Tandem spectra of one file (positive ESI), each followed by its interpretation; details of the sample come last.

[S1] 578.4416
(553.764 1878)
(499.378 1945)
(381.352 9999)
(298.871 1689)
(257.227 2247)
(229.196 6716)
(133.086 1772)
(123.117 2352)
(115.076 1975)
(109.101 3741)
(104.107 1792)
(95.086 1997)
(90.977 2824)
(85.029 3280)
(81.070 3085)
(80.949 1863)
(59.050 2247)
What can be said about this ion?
Ion formula probably C34H60NO6+. RT = 44.3 min.
Structure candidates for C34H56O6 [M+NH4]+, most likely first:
  24-methylenecholesteryl beta-glucoside, C=C(CCC(C)C1CCC2C3CC=C4CC(OC5OC(CO)C(O)C(O)C5O)CCC4(C)C3CCC12C)C(C)C (0.28)
  brassicasterol 3-glucoside, CC(C)C(C)C=CC(C)C1CCC2C3CC=C4CC(OC5OC(CO)C(O)C(O)C5O)CCC4(C)C3CCC12C (0.07)
  something else (0.65)
Annotated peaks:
  499.378 C32H51O4+ (loss of C2H9NO2)
  381.352 C28H45+
  257.227 C19H29+
  229.196 C17H25+
  123.117 C9H15+
  115.076 C6H11O2+
  109.101 C8H13+
  95.086 C7H11+
  85.029 C4H5O2+
  81.070 C6H9+
  59.050 C3H7O+

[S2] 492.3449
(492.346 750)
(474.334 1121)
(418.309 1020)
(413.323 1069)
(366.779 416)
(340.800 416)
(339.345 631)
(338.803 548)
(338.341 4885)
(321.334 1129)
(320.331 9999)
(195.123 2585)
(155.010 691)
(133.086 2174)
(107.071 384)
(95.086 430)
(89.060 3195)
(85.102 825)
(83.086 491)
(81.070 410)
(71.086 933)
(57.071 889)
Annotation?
Likely the lipid LPE O-20:2 (C25H50NO6P, [M+H]+). RT = 44.3 min.
Annotated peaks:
  492.346 C25H51NO6P+ precursor
  474.334 C25H49NO5P+ (loss of H2O)
  418.309 C22H45NO4P+ (loss of C3H6O2)
  338.341 C22H44NO+
  320.331 C22H42N+
  155.010 C3H8O5P+
  95.086 C7H11+
  85.102 C6H13+
  83.086 C6H11+
  81.070 C6H9+
  71.086 C5H11+
  57.071 C4H9+

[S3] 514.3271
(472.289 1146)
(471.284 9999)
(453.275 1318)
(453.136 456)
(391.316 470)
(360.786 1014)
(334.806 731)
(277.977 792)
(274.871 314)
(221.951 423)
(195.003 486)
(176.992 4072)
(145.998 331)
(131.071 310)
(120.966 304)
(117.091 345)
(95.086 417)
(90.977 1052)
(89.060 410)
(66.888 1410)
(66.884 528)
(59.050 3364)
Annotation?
Tentatively the lipid LPE O-20:2 (C25H50NO6P, [M+Na]+). RT = 44.3 min.
Annotated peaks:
  471.284 C23H45NaO6P+ (loss of C2H5N)
  453.275 C23H43NaO5P+ (loss of C2H7NO)
  195.003 C3H9NaO6P+
  176.992 C3H7NaO5P+
  95.086 C7H11+
  59.050 C3H7O+

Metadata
Organism or sample type: Bathymodiolus azoricus
MS platform: Q Exactive
Preparation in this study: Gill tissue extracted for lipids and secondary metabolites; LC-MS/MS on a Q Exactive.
Material: gill tissue
Dataset: Bathymodiolus comp
